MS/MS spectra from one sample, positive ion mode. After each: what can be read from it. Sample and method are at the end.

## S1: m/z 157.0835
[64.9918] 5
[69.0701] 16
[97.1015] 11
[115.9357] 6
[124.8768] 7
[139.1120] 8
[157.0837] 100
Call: Best ion formula, uncertain: C6H14NaO3+. This spectrum alone may not be enough to confirm it. It comes off at 1964 s.

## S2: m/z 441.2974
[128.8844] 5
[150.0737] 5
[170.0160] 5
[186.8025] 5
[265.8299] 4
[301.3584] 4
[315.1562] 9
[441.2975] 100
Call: The ion is C26H42NaO4+. Another ion of the same compound would help confirm this. It comes off at 2010 s.

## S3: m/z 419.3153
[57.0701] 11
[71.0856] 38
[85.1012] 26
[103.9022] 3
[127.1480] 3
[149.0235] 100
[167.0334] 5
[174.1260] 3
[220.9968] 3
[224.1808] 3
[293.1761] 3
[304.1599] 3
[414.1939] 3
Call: Tentative formulas, best first: C26H43O4+, score 0.83. If right, neutral C26H42O4, [M+H]+. Under C26H43O4+: main product ions: 167.0334 C8H7O4+, 149.0235 C8H5O3+, 85.1012 C6H13+, 71.0856 C5H11+, 57.0701 C4H9+. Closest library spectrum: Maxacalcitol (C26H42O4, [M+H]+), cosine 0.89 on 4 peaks; too weak to name it. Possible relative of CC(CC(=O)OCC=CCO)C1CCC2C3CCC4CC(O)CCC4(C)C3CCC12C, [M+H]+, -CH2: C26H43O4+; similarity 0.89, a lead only. It comes off at 1986 s.

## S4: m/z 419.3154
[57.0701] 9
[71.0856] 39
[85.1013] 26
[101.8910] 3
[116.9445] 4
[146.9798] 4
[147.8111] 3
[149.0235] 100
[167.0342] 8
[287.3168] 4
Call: Tentative formulas, best first: C26H43O4+, score 0.88. Under C26H43O4+: fragments: 167.0342 C8H7O4+, 149.0235 C8H5O3+, 85.1013 C6H13+, 71.0856 C5H11+, 57.0701 C4H9+. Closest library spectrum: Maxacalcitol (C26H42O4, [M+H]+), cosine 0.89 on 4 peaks; too weak to name it. It comes off at 2047 s.

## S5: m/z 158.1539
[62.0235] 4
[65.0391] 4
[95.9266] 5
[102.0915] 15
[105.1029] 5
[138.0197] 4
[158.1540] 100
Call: Likely formula C9H19NO ([M+H]+, ion C9H20NO+). It comes off at 1947 s.

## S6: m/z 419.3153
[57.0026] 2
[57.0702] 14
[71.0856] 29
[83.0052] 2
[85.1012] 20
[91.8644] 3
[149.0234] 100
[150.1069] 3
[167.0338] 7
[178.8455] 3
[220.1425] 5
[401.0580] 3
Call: Tentative formulas, best first: C26H43O4+, score 0.89. If right, neutral C26H42O4, [M+H]+. Under C26H43O4+: assigned ions: 167.0338 C8H7O4+, 149.0234 C8H5O3+, 85.1012 C6H13+, 71.0856 C5H11+, 57.0702 C4H9+. It comes off at 2006 s.

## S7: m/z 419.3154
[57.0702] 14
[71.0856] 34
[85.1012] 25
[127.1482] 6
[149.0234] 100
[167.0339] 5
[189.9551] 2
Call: Tentative formulas, best first: C26H43O4+, score 0.87. If right, neutral C26H42O4, [M+H]+. Under C26H43O4+: peaks explained: 167.0339 C8H7O4+, 149.0234 C8H5O3+, 127.1482 C9H19+, 85.1012 C6H13+, 71.0856 C5H11+, 57.0702 C4H9+. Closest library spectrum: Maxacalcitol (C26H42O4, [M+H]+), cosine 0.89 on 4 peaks; too weak to name it. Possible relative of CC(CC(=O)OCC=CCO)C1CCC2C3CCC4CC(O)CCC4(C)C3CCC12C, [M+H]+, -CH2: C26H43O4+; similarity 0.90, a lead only. It comes off at 1924 s.

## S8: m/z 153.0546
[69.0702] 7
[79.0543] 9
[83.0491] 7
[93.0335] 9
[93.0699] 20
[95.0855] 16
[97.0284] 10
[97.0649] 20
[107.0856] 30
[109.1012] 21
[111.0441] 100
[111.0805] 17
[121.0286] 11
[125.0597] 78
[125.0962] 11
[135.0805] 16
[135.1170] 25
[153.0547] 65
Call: Likely formula C8H8O3 ([M+H]+, ion C8H9O3+). It comes off at 2075 s.
Assigned peaks: 153.0547 = C8H9O3+ precursor; 125.0597 = C7H9O2+ loss of CO; 121.0286 = C7H5O2+ loss of CH4O; 111.0441 = C6H7O2+ loss of C2H2O; 97.0649 = C6H9O+ loss of C2O2; 97.0284 = C5H5O2+ loss of C3H4O; 93.0335 = C6H5O+ loss of C2H4O2; 83.0491 = C5H7O+ loss of C3H2O2; 79.0543 = C6H7+ loss of C2H2O3; 69.0702 = C5H9+ loss of C3O3

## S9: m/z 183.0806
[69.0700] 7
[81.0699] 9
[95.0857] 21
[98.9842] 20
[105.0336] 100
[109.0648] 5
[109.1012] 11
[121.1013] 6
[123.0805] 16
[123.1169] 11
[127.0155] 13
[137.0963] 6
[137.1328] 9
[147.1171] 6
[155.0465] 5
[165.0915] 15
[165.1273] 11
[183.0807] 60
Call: Likely formula C13H10O ([M+H]+, ion C13H11O+). It comes off at 2077 s.

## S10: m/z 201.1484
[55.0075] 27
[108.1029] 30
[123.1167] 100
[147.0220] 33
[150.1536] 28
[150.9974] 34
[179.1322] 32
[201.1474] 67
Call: The ion is C11H21O3+. This scan alone may not settle the call. It comes off at 1926 s.

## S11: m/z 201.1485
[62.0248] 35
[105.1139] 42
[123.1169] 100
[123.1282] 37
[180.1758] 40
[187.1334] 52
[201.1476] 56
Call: Best ion formula, uncertain: C11H21O3+. It comes off at 2017 s.

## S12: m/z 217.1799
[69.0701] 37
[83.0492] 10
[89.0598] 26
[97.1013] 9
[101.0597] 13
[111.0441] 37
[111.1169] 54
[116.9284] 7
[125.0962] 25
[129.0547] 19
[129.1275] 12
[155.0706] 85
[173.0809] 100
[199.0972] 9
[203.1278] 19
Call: Likely formula C12H24O3 ([M+H]+, ion C12H25O3+). It comes off at 2075 s.

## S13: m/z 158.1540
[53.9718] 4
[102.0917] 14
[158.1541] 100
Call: Likely formula C9H19NO ([M+H]+, ion C9H20NO+). This scan alone may not settle the call. It comes off at 1990 s.
Assigned peaks: 158.1541 = C9H20NO+ precursor; 102.0917 = C5H12NO+ loss of C4H8

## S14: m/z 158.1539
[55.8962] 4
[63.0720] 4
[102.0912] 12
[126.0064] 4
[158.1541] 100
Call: Likely formula C9H19NO ([M+H]+, ion C9H20NO+). It comes off at 2012 s.

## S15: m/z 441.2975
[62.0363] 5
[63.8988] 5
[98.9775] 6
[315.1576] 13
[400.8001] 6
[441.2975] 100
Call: Tentatively Diisononyl phthalate, CC(C)CCCCCCOC(=O)c1ccccc1C(=O)OCCCCCCC(C)C or a related isomer (C26H42O4, [M+Na]+). Another ion of the same compound would help confirm this. It comes off at 2030 s.
Assigned peaks: 441.2975 = C26H42NaO4+ precursor; 315.1576 = C17H24NaO4+

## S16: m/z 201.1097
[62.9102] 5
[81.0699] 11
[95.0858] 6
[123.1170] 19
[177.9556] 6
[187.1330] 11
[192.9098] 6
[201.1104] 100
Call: Best ion formula, uncertain: C8H18NaO4+. This spectrum alone may not be enough to confirm it. It comes off at 1916 s.

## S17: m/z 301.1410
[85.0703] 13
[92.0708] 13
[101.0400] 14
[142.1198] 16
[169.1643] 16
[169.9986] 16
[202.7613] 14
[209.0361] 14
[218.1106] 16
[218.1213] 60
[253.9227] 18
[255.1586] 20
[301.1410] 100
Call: The ion is C16H22NaO4+. Another ion of the same compound would help confirm this. It comes off at 1950 s.

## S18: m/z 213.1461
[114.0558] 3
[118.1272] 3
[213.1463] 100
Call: The ion is C10H22NaO3+. Another ion of the same compound would help confirm this. It comes off at 2007 s.

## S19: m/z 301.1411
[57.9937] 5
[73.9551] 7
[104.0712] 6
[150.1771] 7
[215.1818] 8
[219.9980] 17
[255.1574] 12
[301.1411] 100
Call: The ion is C16H22NaO4+. Another ion of the same compound would help confirm this. It comes off at 2059 s.

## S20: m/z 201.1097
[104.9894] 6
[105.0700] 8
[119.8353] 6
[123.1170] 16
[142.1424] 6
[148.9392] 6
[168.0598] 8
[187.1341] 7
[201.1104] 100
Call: Best ion formula, uncertain: C8H18NaO4+. This scan alone may not settle the call. It comes off at 1938 s.

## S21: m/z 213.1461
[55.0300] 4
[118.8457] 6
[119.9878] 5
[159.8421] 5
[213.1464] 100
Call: The ion is C10H22NaO3+. Another ion of the same compound would help confirm this. It comes off at 2048 s.

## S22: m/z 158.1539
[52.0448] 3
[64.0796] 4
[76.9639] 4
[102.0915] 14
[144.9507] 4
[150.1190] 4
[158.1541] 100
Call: Likely formula C9H19NO ([M+H]+, ion C9H20NO+). It comes off at 1968 s.

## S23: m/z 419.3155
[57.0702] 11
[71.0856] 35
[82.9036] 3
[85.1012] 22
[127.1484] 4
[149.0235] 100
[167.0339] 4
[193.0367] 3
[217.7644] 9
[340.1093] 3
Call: Tentative formulas, best first: C26H43O4+, score 0.90. Under C26H43O4+: fragment formulas: 149.0235 C8H5O3+, 85.1012 C6H13+, 71.0856 C5H11+, 57.0702 C4H9+. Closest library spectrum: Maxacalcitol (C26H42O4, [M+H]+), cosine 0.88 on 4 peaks; too weak to name it. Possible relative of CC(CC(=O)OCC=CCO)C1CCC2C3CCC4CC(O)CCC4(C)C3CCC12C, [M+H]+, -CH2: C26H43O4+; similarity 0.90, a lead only. It comes off at 2027 s.

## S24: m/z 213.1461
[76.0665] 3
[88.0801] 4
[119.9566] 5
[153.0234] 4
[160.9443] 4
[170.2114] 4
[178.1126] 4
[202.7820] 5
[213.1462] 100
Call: The ion is C10H22NaO3+. Another ion of the same compound would help confirm this. It comes off at 1967 s.

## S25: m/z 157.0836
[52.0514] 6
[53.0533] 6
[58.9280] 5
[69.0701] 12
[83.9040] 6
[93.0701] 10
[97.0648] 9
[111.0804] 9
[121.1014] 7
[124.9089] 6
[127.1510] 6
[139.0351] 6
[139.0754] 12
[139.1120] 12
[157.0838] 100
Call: Best ion formula, uncertain: C6H14NaO3+. This spectrum alone may not be enough to confirm it. It comes off at 2005 s.

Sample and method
Source given for the study: environmental samples
This injection: method: laboratory 24; extract: PPL solid-phase extraction; material: algae extract 5% in marine DOM
Project: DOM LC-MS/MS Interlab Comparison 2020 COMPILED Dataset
